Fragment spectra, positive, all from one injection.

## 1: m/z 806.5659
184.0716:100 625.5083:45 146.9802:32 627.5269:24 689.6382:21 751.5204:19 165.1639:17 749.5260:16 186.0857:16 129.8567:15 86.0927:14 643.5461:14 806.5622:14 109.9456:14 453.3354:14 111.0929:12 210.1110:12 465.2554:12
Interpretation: Ion formula probably C46H81NO8P+. Elutes at 11.3 min.
Peak assignments: m/z 165.1639 C12H21+; m/z 210.1110 C11H16NO3+; m/z 751.5204 C43H76O8P+ (C3H5N lost); m/z 806.5622 precursor

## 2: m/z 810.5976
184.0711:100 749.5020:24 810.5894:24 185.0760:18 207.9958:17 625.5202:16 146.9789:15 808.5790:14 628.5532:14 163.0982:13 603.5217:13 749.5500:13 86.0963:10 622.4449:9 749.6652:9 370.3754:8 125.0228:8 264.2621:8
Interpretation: Likely the lipid PC 38:4 (C46H84NO8P, [M+H]+). Elutes at 11.4 min.
Peak assignments: m/z 86.0963 C5H12N+; m/z 125.0228 C6H5O3+; m/z 622.4449 C32H65NO8P+; m/z 625.5202 C41H69O4+; m/z 749.5500 C44H78O7P+ (C2H7NO lost); m/z 810.5894 precursor

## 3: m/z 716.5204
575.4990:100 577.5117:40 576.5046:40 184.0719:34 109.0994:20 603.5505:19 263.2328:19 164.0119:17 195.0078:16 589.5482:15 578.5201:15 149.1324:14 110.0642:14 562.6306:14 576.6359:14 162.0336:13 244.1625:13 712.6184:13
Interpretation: Ion formula probably C39H75NO8P+. Elutes at 11.4 min.

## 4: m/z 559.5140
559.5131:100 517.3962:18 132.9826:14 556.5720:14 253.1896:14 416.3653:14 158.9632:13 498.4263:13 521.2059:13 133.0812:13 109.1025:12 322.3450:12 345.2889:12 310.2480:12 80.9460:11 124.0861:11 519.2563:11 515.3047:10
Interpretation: Ion formula probably C34H68N2NaO2+. Another ion of the same compound would help confirm this. Elutes at 11.4 min.

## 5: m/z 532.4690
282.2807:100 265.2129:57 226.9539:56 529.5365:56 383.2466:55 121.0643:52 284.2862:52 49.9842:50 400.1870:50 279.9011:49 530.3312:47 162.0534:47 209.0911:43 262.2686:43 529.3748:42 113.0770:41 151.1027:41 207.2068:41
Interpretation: Ion formula probably C32H63NNaO3+. Another ion of the same compound would help confirm this. Much of the strong signal is not assigned to this ion. Elutes at 11.4 min.

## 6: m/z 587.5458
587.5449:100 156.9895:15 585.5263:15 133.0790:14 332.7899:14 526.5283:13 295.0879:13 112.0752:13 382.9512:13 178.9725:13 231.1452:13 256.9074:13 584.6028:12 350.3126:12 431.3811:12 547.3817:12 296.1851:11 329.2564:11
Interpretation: Ion formula probably C36H72N2NaO2+. Another ion of the same compound would help confirm this. Elutes at 11.6 min.

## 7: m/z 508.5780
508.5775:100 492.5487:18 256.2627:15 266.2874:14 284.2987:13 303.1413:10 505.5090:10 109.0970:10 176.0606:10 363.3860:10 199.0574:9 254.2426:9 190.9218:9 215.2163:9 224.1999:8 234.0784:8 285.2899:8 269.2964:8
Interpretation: Ion formula probably C35H74N+. This scan alone may not settle the call. Elutes at 11.6 min.

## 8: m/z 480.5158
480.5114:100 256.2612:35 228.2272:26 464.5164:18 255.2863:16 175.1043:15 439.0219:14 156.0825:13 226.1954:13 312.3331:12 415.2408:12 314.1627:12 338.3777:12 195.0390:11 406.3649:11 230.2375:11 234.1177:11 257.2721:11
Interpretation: Ion formula probably C32H66NO+. This scan alone may not settle the call. Elutes at 11.7 min.

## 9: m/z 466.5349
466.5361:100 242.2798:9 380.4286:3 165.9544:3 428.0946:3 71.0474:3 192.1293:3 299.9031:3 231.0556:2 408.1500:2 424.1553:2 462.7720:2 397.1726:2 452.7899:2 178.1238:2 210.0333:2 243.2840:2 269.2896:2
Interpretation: Ion formula probably C32H68N+. This scan alone may not settle the call. Elutes at 11.7 min.

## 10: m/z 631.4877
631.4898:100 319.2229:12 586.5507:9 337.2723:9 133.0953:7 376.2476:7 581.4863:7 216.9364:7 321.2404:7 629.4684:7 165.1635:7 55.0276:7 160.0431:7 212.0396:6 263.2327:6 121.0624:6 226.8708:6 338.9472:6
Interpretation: Ion formula probably C37H68NaO6+. Another ion of the same compound would help confirm this. Elutes at 11.9 min.

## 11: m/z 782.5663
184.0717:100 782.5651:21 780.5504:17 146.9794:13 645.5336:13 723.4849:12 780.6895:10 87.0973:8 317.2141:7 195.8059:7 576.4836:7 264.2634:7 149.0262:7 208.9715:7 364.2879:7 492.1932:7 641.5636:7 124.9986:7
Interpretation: Likely formula C44H80NO8P ([M+H]+, ion C44H81NO8P+). Elutes at 11.9 min.
Peak assignments: m/z 124.9986 C2H6O4P+; m/z 645.5336 C41H74O3P+; m/z 782.5651 precursor

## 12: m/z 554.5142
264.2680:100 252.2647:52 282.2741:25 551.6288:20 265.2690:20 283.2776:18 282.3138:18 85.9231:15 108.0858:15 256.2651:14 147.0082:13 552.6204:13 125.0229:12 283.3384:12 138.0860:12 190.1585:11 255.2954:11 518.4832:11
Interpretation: Likely the lipid Cer 34:1;O3 (C34H67NO4, [M+H]+). Much of the strong signal is not assigned to this ion. Elutes at 12.0 min.

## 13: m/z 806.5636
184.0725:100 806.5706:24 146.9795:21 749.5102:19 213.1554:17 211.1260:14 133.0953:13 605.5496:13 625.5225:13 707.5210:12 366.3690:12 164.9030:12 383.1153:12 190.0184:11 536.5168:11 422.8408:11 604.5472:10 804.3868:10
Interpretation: Tentatively the lipid PC 38:6 (C46H80NO8P, [M+H]+). This scan alone may not settle the call. Elutes at 12.0 min.
Peak assignments: m/z 366.3690 C24H48NO+; m/z 536.5168 C38H66N+; m/z 605.5496 C39H73O4+; m/z 625.5225 C41H69O4+; m/z 749.5102 C43H74O8P+ (C3H7N lost); m/z 806.5706 precursor

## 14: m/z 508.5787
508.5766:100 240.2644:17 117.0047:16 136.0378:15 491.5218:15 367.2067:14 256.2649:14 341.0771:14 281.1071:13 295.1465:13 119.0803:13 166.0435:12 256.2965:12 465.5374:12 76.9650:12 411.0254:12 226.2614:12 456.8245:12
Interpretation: Ion formula probably C35H74N+. This scan alone may not settle the call. Much of the strong signal is not assigned to this ion. Elutes at 12.1 min.

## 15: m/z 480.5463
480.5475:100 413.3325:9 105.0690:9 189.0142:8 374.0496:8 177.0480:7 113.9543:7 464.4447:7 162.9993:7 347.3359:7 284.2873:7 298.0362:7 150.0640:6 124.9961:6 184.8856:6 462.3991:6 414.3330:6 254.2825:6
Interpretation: Ion formula probably C33H70N+. This scan alone may not settle the call. Elutes at 12.2 min.

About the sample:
Source given for the study: Homo sapiens
Acquired on: maXis
Preparation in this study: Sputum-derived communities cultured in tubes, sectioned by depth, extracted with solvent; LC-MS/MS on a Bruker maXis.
Treatment: untreated
Material: sputum culture section
Study: 3D WinCF Tubes
Tags: cystic fibrosis
